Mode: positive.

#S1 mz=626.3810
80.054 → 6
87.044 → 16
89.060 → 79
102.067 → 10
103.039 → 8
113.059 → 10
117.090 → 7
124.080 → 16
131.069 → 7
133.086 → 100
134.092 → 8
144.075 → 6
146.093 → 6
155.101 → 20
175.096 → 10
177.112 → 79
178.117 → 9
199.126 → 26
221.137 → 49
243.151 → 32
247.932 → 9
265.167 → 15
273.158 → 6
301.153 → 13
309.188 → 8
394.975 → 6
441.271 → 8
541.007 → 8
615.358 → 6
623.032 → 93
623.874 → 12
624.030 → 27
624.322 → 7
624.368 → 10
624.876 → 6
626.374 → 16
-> By mass alone: 133.086 C6H13O3+, 103.039 C4H7O3+, 89.060 C4H9O2+, 87.044 C4H7O2+. tR 3.7 min.

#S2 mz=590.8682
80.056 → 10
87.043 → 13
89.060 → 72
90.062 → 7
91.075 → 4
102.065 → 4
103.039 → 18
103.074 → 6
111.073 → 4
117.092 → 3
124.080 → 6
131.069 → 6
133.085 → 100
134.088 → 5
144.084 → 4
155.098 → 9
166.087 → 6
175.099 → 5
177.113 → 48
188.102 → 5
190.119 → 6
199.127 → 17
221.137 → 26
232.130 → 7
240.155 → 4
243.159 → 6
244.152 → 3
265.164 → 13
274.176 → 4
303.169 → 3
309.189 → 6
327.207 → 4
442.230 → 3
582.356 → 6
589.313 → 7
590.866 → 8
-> By mass alone: 103.039 C4H7O3+, 89.060 C4H9O2+, 87.043 C4H7O2+. tR 3.6 min.

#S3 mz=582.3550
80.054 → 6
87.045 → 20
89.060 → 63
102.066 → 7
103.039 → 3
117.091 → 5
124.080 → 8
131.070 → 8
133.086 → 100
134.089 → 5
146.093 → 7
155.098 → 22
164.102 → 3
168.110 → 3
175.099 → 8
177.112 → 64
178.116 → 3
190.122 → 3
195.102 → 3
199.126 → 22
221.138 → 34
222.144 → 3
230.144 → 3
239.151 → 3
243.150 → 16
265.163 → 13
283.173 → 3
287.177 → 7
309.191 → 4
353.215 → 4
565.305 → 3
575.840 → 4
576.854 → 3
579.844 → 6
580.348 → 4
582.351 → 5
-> Candidate ion formulas, none certain: C31H53NO7P+, score 0.62. Top candidate: [M+H]+ of C31H52NO7P. Assuming C31H53NO7P+: fragments: 131.070 C6H11O3+, 117.091 C6H13O2+, 87.045 C4H7O2+. tR 3.6 min.

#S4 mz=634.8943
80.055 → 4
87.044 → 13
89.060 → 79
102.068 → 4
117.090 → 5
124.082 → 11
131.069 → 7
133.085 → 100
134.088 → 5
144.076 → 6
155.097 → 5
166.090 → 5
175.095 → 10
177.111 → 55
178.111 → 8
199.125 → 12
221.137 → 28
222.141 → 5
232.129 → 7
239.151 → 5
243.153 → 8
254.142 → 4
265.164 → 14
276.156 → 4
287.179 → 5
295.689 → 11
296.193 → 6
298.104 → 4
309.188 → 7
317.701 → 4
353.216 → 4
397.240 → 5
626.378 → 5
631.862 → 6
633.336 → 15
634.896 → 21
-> By mass alone: 144.076 C5H10N3O2+, 89.060 C4H9O2+, 87.044 C4H7O2+. tR 3.6 min.

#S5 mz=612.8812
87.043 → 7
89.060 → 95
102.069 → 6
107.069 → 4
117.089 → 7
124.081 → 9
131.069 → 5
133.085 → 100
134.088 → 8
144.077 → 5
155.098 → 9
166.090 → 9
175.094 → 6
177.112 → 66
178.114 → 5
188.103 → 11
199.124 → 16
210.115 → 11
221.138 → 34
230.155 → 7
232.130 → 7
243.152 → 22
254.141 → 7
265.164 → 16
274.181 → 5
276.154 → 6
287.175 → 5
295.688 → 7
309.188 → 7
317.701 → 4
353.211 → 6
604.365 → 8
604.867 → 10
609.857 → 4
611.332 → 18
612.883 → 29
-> By mass alone: 133.085 C6H13O3+, 89.060 C4H9O2+, 87.043 C4H7O2+. tR 3.6 min.

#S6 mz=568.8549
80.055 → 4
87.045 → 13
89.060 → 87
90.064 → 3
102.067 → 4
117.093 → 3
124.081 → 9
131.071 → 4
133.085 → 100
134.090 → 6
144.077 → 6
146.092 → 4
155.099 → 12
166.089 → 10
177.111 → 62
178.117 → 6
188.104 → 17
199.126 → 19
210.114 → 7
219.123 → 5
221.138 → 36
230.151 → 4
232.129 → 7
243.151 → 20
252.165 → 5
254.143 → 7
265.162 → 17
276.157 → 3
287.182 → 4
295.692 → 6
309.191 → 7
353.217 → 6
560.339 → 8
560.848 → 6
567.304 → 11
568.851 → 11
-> By mass alone: 89.060 C4H9O2+, 87.045 C4H7O2+. tR 3.6 min.

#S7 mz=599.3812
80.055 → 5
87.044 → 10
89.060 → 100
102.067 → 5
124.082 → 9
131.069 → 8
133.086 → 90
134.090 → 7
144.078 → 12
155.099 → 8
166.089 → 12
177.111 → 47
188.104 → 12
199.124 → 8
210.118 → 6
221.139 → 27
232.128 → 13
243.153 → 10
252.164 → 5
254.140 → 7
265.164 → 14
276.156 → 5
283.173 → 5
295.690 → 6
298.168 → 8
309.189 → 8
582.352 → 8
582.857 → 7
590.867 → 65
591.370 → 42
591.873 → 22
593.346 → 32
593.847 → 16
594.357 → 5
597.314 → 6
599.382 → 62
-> By mass alone: 133.086 C6H13O3+, 89.060 C4H9O2+, 87.044 C4H7O2+. tR 3.6 min.

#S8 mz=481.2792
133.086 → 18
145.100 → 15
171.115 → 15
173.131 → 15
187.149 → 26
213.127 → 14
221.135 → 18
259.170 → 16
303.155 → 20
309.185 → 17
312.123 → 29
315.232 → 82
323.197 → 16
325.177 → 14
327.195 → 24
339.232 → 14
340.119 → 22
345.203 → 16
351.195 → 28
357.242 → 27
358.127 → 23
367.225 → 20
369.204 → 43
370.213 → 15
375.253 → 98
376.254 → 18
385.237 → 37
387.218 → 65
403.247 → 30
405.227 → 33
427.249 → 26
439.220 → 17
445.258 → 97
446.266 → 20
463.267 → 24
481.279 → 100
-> Ion C26H41O8+, likely [M+H]+ of C26H40O8; structure open. tR 3.7 min.
Annotated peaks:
- 133.086: C6H13O3+
- 145.100: C11H13+
- 213.127: C15H17O+
- 315.232: C21H31O2+
- 339.232: C23H31O2+
- 351.195: C23H27O3+
- 357.242: C23H33O3+
- 367.225: C24H31O3+
- 369.204: C23H29O4+
- 370.213: C23H30O4+•
- 375.253: C23H35O4+
- 385.237: C24H33O4+
- 403.247: C24H35O5+
- 405.227: C23H33O6+
- 427.249: C26H35O5+
- 445.258: C26H37O6+
- 446.266: C26H38O6+•
- 463.267: C26H39O7+
- 481.279: precursor

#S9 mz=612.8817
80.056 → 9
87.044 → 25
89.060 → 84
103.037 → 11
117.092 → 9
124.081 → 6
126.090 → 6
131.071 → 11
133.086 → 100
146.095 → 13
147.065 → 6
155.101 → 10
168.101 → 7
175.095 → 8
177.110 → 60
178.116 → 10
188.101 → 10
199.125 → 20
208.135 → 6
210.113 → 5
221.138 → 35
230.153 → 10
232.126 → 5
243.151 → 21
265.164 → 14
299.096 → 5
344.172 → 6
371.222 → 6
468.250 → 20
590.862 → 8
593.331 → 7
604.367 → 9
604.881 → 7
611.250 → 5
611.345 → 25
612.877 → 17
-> By mass alone: 133.086 C6H13O3+, 89.060 C4H9O2+, 87.044 C4H7O2+. tR 3.7 min.

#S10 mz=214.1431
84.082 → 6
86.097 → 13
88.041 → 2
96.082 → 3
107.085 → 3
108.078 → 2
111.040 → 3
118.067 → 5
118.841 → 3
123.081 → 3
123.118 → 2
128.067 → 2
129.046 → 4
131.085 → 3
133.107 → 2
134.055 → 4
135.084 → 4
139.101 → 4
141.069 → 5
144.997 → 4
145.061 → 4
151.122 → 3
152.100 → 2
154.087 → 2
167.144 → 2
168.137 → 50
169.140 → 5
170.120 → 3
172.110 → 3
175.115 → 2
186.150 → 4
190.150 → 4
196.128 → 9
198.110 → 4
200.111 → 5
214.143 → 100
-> Ion C11H20NO3+, likely [M+H]+ of C11H19NO3; structure open. Class: Carboxylic acids and derivatives. tR 3.6 min.
Annotated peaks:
- 86.097: C5H12N+
- 107.085: C8H11+
- 123.081: C8H11O+
- 131.085: C10H11+
- 168.137: C10H18NO+
- 214.143: precursor
Structure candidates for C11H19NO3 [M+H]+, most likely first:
- 2-(cyclobutanecarbonylamino)-3-methylpentanoic acid, CCC(C)C(NC(=O)C1CCC1)C(=O)O (10%)
- not listed (90%)

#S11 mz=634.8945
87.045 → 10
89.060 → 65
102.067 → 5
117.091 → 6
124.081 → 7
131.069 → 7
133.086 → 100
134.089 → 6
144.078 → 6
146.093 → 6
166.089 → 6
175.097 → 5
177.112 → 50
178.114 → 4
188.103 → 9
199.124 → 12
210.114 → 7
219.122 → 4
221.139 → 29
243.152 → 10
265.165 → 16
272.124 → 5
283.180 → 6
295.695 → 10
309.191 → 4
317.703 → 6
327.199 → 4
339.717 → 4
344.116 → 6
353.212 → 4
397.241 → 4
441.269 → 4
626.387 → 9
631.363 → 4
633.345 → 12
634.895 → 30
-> By mass alone: 133.086 C6H13O3+, 117.091 C6H13O2+, 89.060 C4H9O2+. tR 3.7 min.

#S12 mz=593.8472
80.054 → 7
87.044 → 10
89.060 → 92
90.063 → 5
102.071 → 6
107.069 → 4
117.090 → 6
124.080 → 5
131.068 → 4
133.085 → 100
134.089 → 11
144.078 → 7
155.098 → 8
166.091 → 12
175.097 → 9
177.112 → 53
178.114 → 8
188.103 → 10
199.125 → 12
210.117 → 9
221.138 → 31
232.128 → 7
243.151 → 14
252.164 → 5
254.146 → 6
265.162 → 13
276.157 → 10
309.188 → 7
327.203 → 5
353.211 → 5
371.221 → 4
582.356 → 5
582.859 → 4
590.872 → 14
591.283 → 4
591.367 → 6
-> By mass alone: 89.060 C4H9O2+, 87.044 C4H7O2+. tR 3.6 min.

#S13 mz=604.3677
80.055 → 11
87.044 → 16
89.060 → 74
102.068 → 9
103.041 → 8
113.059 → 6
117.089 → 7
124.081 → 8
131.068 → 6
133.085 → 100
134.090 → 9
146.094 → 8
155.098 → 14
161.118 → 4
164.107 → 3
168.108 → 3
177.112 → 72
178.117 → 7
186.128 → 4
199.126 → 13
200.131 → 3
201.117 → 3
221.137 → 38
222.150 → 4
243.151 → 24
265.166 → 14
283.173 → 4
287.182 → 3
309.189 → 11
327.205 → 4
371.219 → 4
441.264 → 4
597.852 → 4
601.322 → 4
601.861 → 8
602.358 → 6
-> Tentative composition C30H54NO11+. This scan alone may not settle the call. tR 3.6 min.
Annotated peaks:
- 87.044: C4H7O2+
- 89.060: C4H9O2+
- 113.059: C6H9O2+
- 133.085: C6H13O3+
- 161.118: C8H17O3+
- 177.112: C8H17O4+
- 221.137: C10H21O5+
- 265.166: C15H23NO3+•
- 309.189: C14H29O7+

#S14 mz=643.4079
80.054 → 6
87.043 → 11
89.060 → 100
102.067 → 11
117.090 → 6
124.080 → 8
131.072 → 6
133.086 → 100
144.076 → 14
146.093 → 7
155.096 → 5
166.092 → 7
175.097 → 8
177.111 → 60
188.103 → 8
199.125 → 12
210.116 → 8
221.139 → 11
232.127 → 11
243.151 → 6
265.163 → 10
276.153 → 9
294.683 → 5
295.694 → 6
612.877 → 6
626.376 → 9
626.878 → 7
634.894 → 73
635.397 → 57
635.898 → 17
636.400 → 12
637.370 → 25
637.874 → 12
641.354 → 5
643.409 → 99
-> By mass alone: 144.076 C5H10N3O2+, 133.086 C6H13O3+, 89.060 C4H9O2+, 87.043 C4H7O2+. tR 3.7 min.

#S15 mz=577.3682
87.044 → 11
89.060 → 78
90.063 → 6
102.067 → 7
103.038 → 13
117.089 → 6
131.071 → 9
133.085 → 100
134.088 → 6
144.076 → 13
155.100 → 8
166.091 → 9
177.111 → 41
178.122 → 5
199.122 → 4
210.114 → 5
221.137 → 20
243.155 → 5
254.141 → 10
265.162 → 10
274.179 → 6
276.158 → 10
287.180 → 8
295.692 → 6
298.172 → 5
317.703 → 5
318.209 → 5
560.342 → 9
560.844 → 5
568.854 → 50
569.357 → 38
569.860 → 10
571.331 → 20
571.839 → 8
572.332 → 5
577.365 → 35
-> By mass alone: 144.076 C5H10N3O2+, 89.060 C4H9O2+, 87.044 C4H7O2+. tR 3.6 min.

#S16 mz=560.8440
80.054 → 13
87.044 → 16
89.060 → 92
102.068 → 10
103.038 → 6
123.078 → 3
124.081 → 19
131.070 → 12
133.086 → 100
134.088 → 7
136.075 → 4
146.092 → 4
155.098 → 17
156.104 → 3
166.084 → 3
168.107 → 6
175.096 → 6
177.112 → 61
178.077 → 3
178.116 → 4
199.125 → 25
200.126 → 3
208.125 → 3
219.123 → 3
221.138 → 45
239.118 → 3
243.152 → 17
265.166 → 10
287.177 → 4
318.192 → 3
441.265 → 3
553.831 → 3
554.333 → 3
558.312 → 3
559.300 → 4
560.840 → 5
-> By mass alone: 133.086 C6H13O3+, 131.070 C6H11O3+, 103.038 C4H7O3+, 89.060 C4H9O2+, 87.044 C4H7O2+. tR 3.6 min.

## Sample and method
Source: Homo sapiens
Mass spectrometer: maXis
Preparation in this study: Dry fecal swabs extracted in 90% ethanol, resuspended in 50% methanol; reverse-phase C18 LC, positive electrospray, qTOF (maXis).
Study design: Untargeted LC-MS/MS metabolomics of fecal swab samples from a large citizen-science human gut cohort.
Clinical group: unhealthy (not otherwise specified)
Extract: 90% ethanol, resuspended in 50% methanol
Material: feces
Project: AmericanGut3K dataset
